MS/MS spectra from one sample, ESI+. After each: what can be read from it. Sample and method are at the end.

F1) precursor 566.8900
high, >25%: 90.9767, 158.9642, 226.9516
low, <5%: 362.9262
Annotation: Reads as inorganic or metal-containing ion. RT 462 s.

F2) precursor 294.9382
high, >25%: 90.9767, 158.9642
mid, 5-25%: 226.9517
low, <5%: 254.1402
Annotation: Reads as inorganic or metal-containing ion. RT 463 s.

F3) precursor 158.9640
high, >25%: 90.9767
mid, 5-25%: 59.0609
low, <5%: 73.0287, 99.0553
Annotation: Reads as inorganic or metal-containing ion. RT 461 s.

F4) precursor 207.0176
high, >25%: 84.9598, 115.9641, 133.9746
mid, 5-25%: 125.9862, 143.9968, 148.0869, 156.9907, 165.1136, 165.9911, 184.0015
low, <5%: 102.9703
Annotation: Reads as inorganic or metal-containing ion. RT 464 s.

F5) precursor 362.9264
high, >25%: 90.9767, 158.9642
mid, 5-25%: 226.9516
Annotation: Probably not a sample metabolite as such: salt cluster ion, C5H5O10Na6+. RT 460 s.

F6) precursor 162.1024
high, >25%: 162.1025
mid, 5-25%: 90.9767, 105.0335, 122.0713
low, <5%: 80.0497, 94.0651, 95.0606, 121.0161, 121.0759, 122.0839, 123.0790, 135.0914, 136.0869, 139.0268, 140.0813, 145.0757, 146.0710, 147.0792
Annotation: Composition C9H12N3+; not identified further. RT 458 s.
Assigned peaks: 80.0497 C5H6N+ loss of C4H6N2 | 94.0651 C6H8N+ loss of C3H4N2 | 95.0606 C5H7N2+ loss of C4H5N | 121.0759 C7H9N2+ loss of C2H3N | 122.0713 C6H8N3+ loss of C3H4 | 122.0839 C7H10N2+• | 123.0790 C6H9N3+• | 135.0914 C8H11N2+ loss of HCN | 136.0869 C7H10N3+ loss of C2H2 | 145.0757 C9H9N2+ loss of NH3 | 146.0710 C8H8N3+ loss of CH4 | 147.0792 C8H9N3+• | 162.1025 precursor

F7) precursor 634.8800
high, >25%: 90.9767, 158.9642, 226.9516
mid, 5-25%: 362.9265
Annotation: Reads as inorganic or metal-containing ion. RT 462 s.

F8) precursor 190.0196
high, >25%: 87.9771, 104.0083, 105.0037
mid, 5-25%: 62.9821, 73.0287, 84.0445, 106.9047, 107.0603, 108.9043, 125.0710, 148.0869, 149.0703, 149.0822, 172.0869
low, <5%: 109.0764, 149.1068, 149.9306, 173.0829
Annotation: Not annotated. RT 455 s.

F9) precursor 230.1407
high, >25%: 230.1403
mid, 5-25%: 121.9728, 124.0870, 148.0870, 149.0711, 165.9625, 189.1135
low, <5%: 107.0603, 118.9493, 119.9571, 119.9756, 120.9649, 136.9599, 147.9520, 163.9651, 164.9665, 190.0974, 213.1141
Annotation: Composition C12H16N5+; not identified further. A better scan would help confirm this. RT 463 s.

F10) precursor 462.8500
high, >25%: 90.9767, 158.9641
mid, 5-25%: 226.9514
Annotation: Probably not a sample metabolite as such: salt cluster ion, C4H8O10Cl2Na6K+. RT 462 s.

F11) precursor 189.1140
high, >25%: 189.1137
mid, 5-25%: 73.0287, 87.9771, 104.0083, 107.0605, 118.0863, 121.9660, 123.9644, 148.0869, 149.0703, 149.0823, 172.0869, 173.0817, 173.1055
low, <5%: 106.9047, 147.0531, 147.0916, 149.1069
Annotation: Composition C10H13N4+; not identified further. A better scan would help confirm this. RT 461 s.

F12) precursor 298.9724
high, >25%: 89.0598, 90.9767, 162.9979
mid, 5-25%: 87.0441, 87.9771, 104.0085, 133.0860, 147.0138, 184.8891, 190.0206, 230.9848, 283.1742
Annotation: Fragments with one fitting formula: 89.0598 C4H9O2+, 87.0441 C4H7O2+. RT 459 s.

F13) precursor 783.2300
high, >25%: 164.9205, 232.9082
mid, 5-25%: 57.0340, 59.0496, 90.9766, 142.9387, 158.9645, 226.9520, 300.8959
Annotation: Fragments with one fitting formula: 59.0496 C3H7O+, 57.0340 C3H5O+. RT 455 s.

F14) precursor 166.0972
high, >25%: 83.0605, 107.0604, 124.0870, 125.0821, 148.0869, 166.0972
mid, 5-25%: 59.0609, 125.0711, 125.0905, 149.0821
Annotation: Ion C8H12N3O+, likely [M+H]+ of C8H11N3O; structure open. RT 463 s.
Assigned peaks: 59.0609 C2H7N2+ | 83.0605 C4H7N2+ loss of C4H5NO | 107.0604 C6H7N2+ loss of C2H5NO | 124.0870 C6H10N3+ loss of C2H2O | 125.0711 C6H9N2O+ loss of C2H3N | 148.0869 C8H10N3+ loss of H2O | 166.0972 precursor
Chance of each structure for C8H11N3O [M+H]+: N-(2,5-dimethylpyrimidin-4-yl)acetamide, CC(=O)Nc1nc(C)ncc1C (in silico) (0.09) | CC(=O)Nc1cnc(C)nc1C (in silico) (0.04) | CC(=O)Nc1nc(C)cnc1C (in silico) (0.04) | something else (0.83)

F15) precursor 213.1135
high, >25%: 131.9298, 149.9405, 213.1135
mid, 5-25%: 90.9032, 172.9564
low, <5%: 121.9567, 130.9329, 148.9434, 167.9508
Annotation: Reads as inorganic or metal-containing ion. RT 464 s.

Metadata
Organism: Homo sapiens
Instrument: Q Exactive
Run details: extract: ethanol-water (9:1); method: C18 reverse phase, positive ESI, Q Exactive; time: day 1; material: feces
